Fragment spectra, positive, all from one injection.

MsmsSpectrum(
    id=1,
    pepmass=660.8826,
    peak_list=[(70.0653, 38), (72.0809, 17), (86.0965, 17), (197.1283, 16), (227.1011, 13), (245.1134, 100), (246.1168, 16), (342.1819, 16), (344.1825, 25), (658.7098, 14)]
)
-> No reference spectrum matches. No formula scored well. Low-mass fragments fit 86.0965 C5H12N+, 72.0809 C4H10N+, 70.0653 C4H8N+. tR 415 s.

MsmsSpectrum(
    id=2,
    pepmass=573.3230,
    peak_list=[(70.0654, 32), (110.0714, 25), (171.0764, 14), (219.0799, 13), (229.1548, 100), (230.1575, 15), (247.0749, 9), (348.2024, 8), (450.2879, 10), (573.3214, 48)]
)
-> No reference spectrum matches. No formula scored well. Low-mass fragments fit 171.0764 C7H11N2O3+, 110.0714 C5H8N3+, 70.0654 C4H8N+. tR 416 s.

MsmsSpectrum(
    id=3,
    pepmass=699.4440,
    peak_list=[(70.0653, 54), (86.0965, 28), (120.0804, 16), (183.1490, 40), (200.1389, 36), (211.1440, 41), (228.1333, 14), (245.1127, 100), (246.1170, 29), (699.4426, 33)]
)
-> Likely formula C37H58N6O7 ([M+H]+, ion C37H59N6O7+). A better scan would help confirm this. (p = 0.71). tR 420 s.
Peak assignments: 70.0653 = C4H8N+; 86.0965 = C5H12N+; 120.0804 = C8H10N+; 200.1389 = C9H18N3O2+; 211.1440 = C11H19N2O2+; 228.1333 = C8H16N6O2+•; 245.1127 = C10H17N2O5+; 699.4426 = C37H59N6O7+ precursor

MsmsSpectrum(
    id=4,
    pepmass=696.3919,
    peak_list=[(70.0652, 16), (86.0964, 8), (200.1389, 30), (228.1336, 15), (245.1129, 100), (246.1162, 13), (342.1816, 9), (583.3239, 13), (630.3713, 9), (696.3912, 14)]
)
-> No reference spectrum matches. No formula scored well. Low-mass fragments fit 86.0964 C5H12N+, 70.0652 C4H8N+. tR 423 s.

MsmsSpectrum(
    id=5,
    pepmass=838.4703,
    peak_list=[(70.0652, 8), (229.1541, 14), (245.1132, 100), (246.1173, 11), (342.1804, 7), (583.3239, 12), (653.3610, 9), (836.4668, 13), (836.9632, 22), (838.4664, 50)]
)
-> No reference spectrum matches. No formula scored well. Low-mass fragments fit 70.0652 C4H8N+. tR 423 s.

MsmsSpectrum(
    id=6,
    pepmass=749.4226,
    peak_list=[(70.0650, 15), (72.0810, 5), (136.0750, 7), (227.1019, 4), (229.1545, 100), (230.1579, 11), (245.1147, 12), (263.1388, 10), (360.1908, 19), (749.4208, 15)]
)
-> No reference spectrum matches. No formula scored well. Low-mass fragments fit 72.0810 C4H10N+, 70.0650 C4H8N+. tR 425 s.

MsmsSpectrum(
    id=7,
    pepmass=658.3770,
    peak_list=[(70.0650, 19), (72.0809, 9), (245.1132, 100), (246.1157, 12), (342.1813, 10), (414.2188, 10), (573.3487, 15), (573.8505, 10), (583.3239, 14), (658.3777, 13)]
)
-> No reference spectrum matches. No formula scored well. Low-mass fragments fit 72.0809 C4H10N+, 70.0650 C4H8N+. tR 430 s.

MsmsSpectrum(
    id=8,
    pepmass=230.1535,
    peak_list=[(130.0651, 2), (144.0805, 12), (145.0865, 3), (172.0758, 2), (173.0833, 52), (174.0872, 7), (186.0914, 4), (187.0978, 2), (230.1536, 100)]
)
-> Tentatively 3-Methyl-2-pentyl-1H-quinolin-4-one, CCCCCc1[nH]c2ccccc2c(=O)c1C (C15H19NO, [M+H]+). (p = 0.62). tR 434 s.
Peak assignments: 130.0651 = C9H8N+; 144.0805 = C10H10N+ (loss of C5H10O); 173.0833 = C11H11NO+•; 186.0914 = C12H12NO+ (loss of C3H8); 230.1536 = C15H20NO+ precursor
Chance of each structure for C15H19NO [M+H]+: 3-Methyl-2-pentyl-1H-quinolin-4-one, CCCCCc1[nH]c2ccccc2c(=O)c1C, p=62%; 1-Methyl-2-pentyl-4(1H)-quinolinone, CCCCCc1cc(=O)c2ccccc2n1C, p=4%; 2-methyl-3-pentyl-1H-quinolin-4-one, CCCCCc1c(C)[nH]c2ccccc2c1=O, p=4%; none of these, p=30%

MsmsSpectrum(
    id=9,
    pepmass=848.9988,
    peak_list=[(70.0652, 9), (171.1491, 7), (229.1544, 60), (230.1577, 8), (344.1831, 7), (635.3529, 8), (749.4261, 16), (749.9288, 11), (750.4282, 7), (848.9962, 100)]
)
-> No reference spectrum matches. No formula scored well. Low-mass fragments fit 171.1491 C9H19N2O+, 70.0652 C4H8N+. tR 436 s.

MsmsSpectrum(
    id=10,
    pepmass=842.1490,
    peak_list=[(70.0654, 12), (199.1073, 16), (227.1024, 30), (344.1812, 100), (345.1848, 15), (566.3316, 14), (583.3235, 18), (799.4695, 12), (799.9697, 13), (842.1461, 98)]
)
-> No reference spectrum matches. No formula scored well. Low-mass fragments fit 70.0654 C4H8N+. tR 438 s.

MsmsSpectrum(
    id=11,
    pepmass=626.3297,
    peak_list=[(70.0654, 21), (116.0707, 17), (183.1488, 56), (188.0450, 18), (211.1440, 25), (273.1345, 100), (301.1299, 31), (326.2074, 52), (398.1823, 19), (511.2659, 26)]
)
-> Likely formula C31H43N7O7 ([M+H]+, ion C31H44N7O7+). (p = 0.75). tR 440 s.
Peak assignments: 70.0654 = C4H8N+; 116.0707 = C5H10NO2+; 188.0450 = C9H6N3O2+; 211.1440 = C11H19N2O2+; 301.1299 = C15H17N4O3+; 326.2074 = C16H28N3O4+; 398.1823 = C20H24N5O4+; 511.2659 = C26H35N6O5+

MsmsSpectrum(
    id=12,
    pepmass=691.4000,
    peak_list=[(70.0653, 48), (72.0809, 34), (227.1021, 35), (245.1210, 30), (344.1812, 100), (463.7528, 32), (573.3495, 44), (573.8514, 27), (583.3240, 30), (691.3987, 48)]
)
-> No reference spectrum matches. No formula scored well. Low-mass fragments fit 72.0809 C4H10N+, 70.0653 C4H8N+. tR 446 s.

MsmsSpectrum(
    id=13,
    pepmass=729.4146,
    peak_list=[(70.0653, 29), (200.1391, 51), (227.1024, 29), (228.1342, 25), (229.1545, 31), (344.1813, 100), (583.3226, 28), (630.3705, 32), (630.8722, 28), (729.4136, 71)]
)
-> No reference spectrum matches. No formula scored well. Low-mass fragments fit 70.0653 C4H8N+. tR 446 s.

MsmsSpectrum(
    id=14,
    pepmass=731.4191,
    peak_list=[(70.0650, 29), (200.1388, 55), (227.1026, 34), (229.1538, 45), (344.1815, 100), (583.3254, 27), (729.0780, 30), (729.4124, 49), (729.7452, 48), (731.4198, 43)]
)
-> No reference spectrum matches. No formula scored well. Low-mass fragments fit 70.0650 C4H8N+. tR 447 s.

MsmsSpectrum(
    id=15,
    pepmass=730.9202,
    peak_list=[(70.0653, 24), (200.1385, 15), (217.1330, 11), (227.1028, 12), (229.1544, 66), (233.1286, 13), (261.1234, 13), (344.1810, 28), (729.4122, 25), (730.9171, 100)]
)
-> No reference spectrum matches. No formula scored well. Low-mass fragments fit 70.0653 C4H8N+. tR 451 s.

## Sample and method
Sample origin: Burkholderia
Instrument: impact
Medium: LB
Time: 24 h
Extract: solid-phase extraction
Strain: Burkholderia ambifaria H14274
Project: Burkholderia trimethoprim LB
Tags: Burkholderia, Trimethoprim
Accession: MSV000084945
